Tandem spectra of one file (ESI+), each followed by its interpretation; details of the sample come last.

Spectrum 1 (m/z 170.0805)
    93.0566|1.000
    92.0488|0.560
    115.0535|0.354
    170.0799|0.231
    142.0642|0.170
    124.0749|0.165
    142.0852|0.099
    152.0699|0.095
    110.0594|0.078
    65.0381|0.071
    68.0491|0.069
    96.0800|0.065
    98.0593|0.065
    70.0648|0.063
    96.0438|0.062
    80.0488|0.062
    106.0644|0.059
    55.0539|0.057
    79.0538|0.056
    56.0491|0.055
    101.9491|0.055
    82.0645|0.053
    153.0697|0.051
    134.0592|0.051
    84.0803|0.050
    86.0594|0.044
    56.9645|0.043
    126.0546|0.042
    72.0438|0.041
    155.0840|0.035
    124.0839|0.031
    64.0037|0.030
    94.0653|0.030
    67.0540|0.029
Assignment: Mass differences fit CH2O2 to 124.0749. Assigned ions: 124.0749 C7H10NO+, 92.0488 C6H6N+. Ion C8H12NO3+, likely [M+H]+ of C8H11NO3; structure open. Elutes at 6.9 min.
Structure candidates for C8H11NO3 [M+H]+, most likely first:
pyridoxine, Cc1ncc(CO)c(CO)c1O, p=0.12
2-hydroxy-1-[1-(2-hydroxyethyl)pyrrol-2-yl]ethanone, O=C(CO)c1cccn1CCO, p=0.06
7-(hydroxymethyl)-2,3-dihydro-1H-pyrrolizine-1,2-diol, OCc1ccn2c1C(O)C(O)C2, p=0.04
something else, p=0.78

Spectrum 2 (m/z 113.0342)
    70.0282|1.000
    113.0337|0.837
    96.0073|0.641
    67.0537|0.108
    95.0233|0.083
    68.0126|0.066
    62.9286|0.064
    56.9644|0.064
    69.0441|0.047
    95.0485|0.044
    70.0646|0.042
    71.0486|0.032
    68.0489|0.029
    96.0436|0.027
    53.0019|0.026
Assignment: Mass differences fit NH3 to 96.0073, HNCO to 70.0282. Peaks explained: 96.0073 C4H2NO2+, 95.0233 C4H3N2O+, 70.0282 C3H4NO+, 68.0126 C3H2NO+. Tentatively Uracil, O=c1cc[nH]c(=O)[nH]1 (C4H4N2O2, [M+H]+). Elutes at 7.0 min.
Structure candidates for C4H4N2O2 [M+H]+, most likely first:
Uracil, O=c1cc[nH]c(=O)[nH]1, p=0.61
something else, p=0.39

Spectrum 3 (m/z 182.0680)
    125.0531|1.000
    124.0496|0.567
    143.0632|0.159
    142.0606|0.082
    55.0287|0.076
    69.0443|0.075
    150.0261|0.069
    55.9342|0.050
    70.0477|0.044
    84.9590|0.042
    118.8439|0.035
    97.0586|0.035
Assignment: Fragments with one fitting formula: 124.0496 C5H6N3O+, 69.0443 C3H5N2+, 55.0287 C2H3N2+. Elutes at 7.0 min.

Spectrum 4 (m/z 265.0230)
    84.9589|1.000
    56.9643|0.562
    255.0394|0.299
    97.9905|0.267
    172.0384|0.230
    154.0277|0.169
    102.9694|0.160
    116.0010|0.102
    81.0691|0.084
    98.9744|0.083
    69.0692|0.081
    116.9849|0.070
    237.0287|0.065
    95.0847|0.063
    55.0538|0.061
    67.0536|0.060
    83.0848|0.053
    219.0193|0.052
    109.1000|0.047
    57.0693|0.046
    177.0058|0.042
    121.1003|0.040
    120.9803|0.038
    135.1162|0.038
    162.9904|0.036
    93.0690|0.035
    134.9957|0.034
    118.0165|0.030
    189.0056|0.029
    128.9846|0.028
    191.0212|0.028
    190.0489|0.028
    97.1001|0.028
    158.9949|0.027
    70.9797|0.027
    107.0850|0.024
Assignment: Mass differences fit C6H10O5 to 102.9694, C6H12O6 to 84.9589. Fragments with one fitting formula: 55.0538 C4H7+. Elutes at 7.0 min.

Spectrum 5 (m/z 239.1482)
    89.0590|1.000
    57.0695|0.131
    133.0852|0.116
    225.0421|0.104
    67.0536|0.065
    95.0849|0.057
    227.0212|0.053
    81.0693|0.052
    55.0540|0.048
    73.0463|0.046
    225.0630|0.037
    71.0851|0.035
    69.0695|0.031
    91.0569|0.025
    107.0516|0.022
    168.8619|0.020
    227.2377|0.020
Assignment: Likely pentaethylene glycol, OCCOCCOCCOCCOCCO (C10H22O6, [M+H]+). Elutes at 6.9 min.
Structure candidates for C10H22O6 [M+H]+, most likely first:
pentaethylene glycol, OCCOCCOCCOCCOCCO, p=0.85
something else, p=0.15

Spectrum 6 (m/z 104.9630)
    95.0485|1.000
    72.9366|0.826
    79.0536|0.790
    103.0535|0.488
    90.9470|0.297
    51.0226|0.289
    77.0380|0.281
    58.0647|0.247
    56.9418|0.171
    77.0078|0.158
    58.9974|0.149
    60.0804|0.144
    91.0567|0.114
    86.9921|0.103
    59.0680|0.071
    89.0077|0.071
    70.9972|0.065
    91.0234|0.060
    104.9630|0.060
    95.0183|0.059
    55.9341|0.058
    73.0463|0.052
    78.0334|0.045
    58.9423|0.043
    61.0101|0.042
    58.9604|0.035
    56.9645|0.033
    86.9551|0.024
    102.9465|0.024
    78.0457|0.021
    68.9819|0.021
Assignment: Mass differences fit CH4O to 72.9366. Elutes at 6.9 min.

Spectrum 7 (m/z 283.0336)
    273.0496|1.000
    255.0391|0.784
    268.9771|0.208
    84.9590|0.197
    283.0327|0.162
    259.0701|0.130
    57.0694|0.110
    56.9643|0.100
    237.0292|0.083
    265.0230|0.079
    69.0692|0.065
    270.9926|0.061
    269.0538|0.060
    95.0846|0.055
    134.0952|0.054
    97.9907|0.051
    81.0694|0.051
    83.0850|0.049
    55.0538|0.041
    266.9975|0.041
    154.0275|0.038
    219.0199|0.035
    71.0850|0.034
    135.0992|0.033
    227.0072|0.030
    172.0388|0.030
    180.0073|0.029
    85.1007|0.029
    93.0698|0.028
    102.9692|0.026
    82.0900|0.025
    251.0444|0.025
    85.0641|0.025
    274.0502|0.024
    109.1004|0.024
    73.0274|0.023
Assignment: Probably not a sample metabolite as such: calcium adduct ion, CaC8H11N4O5+. Elutes at 7.0 min.

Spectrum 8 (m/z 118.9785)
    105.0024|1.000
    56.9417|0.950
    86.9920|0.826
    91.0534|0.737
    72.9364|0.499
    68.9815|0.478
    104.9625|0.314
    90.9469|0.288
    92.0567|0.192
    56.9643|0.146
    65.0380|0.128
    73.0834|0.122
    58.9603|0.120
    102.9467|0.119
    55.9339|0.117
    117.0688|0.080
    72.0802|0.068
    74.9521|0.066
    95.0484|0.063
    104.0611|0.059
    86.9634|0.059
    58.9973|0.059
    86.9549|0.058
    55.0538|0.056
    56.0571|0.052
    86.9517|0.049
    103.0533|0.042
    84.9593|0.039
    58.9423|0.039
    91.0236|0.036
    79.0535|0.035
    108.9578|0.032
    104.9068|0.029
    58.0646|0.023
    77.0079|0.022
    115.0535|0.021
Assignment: Probably not a sample metabolite as such: iron adduct ion, FeC2H7O2+. Elutes at 6.9 min.

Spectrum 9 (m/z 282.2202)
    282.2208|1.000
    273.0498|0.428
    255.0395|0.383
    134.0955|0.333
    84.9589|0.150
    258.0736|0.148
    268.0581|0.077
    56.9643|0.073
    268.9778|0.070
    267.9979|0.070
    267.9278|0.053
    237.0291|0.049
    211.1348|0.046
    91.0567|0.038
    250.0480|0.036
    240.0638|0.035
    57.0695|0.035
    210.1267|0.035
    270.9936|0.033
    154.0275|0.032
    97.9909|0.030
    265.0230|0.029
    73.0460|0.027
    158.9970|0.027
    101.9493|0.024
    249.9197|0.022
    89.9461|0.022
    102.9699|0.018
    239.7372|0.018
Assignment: Ion formula C20H28N+; adduct and structure open. A better scan would help confirm this. Elutes at 7.0 min.

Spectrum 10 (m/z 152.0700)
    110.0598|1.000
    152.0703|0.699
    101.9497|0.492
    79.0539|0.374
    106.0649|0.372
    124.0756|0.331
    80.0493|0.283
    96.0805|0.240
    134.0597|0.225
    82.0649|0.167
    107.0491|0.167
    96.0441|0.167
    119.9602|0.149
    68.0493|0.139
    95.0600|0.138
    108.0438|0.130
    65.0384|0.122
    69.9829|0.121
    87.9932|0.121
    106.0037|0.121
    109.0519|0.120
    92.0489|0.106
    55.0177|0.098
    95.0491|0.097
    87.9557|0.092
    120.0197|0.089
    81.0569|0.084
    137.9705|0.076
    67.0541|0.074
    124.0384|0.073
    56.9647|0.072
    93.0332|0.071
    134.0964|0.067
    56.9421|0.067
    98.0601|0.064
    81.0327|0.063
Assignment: Mass differences fit H2O to 134.0597, CO to 124.0756, C2H2O to 110.0598, CH2O2 to 106.0649. Fragments with one fitting formula: 96.0805 C6H10N+, 80.0493 C5H6N+, 79.0539 C6H7+. Elutes at 6.9 min.

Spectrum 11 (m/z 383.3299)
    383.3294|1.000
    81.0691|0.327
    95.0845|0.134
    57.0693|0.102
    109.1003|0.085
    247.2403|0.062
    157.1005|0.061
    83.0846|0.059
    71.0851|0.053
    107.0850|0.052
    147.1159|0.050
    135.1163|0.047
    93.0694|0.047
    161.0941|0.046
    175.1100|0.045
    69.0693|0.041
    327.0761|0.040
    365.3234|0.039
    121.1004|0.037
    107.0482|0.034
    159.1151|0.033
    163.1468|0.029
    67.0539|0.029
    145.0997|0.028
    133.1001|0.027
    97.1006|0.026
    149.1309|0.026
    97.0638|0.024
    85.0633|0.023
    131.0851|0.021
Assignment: Main product ions: 109.1003 C8H13+, 95.0845 C7H11+, 81.0691 C6H9+, 57.0693 C4H9+. Tentatively 3,5-cholestadien-7-one, CC(C)CCCC(C)C1CCC2C3C(=O)C=C4C=CCCC4(C)C3CCC12C or a related isomer (C27H42O, [M+H]+). Likely class: Steroids and steroid derivatives. Elutes at 6.9 min.
Structure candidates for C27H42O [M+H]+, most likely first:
3,5-cholestadien-7-one, CC(C)CCCC(C)C1CCC2C3C(=O)C=C4C=CCCC4(C)C3CCC12C, p=0.41
CC(C)CCCC(C)C1CCC2C3=CC=C4CC(=O)CCC4(C)C3CCC21C, p=0.20
CC(C)CCCC(C)C1CCC2C3=CC(=O)C4CC=CCC4(C)C3CCC21C, p=0.06
something else, p=0.33

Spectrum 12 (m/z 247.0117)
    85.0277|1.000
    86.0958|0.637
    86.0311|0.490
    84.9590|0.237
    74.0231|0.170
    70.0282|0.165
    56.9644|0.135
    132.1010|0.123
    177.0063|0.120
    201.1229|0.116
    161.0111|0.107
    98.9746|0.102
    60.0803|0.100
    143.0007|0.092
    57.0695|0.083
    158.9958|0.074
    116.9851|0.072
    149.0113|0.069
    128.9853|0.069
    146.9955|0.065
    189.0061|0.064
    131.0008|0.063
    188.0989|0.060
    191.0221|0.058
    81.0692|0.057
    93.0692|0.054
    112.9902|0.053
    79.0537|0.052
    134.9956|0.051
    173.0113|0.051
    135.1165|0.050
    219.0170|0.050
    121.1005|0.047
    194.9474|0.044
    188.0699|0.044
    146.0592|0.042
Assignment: Probably not a sample metabolite as such: calcium adduct ion, CaC7H11O7+. Elutes at 6.9 min.

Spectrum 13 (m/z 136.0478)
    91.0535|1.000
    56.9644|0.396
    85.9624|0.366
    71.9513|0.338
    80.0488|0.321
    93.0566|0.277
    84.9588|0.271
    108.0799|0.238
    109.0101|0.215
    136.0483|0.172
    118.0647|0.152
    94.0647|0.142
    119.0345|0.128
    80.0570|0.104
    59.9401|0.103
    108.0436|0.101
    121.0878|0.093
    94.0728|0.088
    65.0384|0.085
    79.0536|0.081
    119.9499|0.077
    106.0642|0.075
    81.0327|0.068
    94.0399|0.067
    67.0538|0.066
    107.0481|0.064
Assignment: Ion formula C4H7N3NaO+; adduct and structure open. This ion alone may not settle the call. Elutes at 7.0 min.

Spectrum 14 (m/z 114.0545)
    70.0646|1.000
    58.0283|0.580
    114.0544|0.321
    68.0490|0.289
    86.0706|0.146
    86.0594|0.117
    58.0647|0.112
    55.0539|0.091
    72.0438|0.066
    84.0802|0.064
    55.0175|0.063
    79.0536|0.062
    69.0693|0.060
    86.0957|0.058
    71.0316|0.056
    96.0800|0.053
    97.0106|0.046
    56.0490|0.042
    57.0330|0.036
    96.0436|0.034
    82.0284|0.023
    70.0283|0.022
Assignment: Mass differences fit CO to 86.0594, CO2 to 70.0646, CH2O2 to 68.0490. Ion C5H8NO2+, likely [M+H]+ of C5H7NO2; structure open. Elutes at 6.9 min.
Structure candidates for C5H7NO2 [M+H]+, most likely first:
N-Methylsuccinimide, CN1C(=O)CCC1=O, p=0.11
prop-2-ynyl N-methylcarbamate, C#CCOC(=O)NC, p=0.04
something else, p=0.85

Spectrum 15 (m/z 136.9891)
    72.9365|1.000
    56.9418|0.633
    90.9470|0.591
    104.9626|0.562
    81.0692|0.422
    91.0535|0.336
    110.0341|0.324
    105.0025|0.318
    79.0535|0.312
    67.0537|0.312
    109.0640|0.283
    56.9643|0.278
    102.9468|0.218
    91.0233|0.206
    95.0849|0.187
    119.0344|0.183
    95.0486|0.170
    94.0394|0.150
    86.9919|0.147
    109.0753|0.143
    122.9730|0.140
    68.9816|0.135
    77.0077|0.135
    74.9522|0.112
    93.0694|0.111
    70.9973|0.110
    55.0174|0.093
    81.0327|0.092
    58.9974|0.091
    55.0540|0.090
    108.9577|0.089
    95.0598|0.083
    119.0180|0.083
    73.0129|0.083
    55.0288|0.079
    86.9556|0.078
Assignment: Probably not a sample metabolite as such: iron adduct ion, FeC2H9O3+. Elutes at 7.0 min.

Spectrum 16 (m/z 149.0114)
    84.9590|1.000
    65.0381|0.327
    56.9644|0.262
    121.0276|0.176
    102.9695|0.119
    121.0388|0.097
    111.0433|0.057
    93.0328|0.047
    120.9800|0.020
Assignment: Probably not a sample metabolite as such: calcium adduct ion, CaC3H9O4+. A better scan would help confirm this. Elutes at 7.0 min.

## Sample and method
Species: Homo sapiens
Mass spectrometer: Orbitrap Fusion Lumos
Preparation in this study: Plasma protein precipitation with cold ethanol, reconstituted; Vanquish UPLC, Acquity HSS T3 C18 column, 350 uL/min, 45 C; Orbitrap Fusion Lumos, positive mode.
Sample: method: C18 HSS T3, positive mode; extract: cold ethanol protein precipitation; group: suite 1 material C; material: plasma (NIST RM 8231 suite)
Study: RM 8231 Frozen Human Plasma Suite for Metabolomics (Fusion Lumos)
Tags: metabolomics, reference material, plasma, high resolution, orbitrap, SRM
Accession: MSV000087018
